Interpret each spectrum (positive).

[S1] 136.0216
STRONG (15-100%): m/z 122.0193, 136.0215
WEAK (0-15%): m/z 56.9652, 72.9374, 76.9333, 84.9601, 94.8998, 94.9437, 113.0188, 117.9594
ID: Likely inorganic or metal-containing ion. Observed at 20 s.

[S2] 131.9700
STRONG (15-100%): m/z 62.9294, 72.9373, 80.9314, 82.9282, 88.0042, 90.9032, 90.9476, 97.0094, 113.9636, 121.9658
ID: Likely inorganic or metal-containing ion. Observed at 719 s.

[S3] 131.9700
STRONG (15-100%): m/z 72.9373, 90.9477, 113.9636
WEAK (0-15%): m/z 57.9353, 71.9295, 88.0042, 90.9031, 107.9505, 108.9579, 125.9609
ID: Likely inorganic or metal-containing ion. Observed at 13 s.

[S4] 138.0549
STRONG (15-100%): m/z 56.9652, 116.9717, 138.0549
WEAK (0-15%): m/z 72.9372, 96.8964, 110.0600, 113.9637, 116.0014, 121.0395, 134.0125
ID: Best ion formula, uncertain: C7H8NO2+. Observed at 17 s.

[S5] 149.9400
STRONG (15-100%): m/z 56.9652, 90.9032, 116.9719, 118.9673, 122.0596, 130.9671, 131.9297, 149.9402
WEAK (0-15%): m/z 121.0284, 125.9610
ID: Likely inorganic or metal-containing ion. Observed at 20 s.

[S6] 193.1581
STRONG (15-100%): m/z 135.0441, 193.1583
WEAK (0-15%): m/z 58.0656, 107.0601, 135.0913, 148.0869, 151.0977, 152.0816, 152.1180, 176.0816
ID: Small ions: 152.1180 C8H14N3+, 135.0913 C8H11N2+. Observed at 708 s.

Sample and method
MS platform: Q Exactive
Sample metadata: method: C18 reverse phase, positive mode, Q Exactive; run type: blank
Project: ONR Primary - plasma
